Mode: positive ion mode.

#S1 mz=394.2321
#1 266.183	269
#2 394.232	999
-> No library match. Formula: undetermined. Elutes at 1.6 min.

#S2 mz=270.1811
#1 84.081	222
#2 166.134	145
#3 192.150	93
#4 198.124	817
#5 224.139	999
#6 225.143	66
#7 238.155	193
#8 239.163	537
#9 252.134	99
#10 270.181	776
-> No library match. Formula: undetermined. Small ions: 166.134 C9H16N3+, 84.081 C5H10N+. Elutes at 1.6 min.

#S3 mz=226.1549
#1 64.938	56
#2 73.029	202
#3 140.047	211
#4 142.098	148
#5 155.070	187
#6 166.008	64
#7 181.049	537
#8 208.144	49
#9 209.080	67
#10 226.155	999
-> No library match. Formula: undetermined. Small ions: 142.098 C6H12N3O+, 73.029 C3H5O2+. Elutes at 1.6 min.

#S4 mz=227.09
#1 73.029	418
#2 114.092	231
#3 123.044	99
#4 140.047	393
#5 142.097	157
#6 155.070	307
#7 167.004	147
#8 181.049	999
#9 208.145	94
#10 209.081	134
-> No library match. Formula: undetermined. Small ions: 73.029 C3H5O2+. Elutes at 1.6 min.

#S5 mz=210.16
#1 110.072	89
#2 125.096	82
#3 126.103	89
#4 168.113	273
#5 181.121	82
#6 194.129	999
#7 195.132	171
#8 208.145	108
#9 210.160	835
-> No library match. Formula: undetermined. Elutes at 1.6 min.

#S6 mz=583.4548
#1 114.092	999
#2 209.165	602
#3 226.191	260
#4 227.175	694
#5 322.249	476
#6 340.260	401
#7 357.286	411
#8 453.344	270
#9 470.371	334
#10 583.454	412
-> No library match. Formula: undetermined. Elutes at 1.6 min.

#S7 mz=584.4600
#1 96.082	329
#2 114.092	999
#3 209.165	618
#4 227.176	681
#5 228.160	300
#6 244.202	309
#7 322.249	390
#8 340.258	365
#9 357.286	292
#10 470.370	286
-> Ion formula probably C30H59N6O5+. The selected precursor is its M+1 isotope peak. Estimated probability 0.58. Elutes at 1.7 min.

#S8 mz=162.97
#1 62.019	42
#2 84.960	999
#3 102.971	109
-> Reads as inorganic or metal-containing ion. Estimated probability 0.80. Elutes at 1.7 min.

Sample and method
Organism: Euphorbiaceae
Acquired on: Q-Exactive Plus
Preparation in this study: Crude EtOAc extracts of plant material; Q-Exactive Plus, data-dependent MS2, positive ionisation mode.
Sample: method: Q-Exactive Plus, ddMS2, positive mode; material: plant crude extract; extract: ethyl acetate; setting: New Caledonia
Dataset: New Caledonian Euphorbiaceae part1
